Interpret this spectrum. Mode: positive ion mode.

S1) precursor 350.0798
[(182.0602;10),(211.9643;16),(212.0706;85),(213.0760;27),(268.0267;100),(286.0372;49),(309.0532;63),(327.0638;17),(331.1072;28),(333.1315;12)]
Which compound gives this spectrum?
Candidate ion formulas, none certain: C15H19Cl2N3NaO+ (61% of fragment height). RT = 192 s

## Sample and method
Sample origin: Alternaria
Mass spectrometer: Q Exactive
Study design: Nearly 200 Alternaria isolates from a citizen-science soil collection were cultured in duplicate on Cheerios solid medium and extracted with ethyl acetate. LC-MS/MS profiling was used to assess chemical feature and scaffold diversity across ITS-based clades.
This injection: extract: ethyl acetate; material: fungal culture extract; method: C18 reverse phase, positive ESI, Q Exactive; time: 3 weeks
Dataset: Chemical and Genetic Fungal Diversity
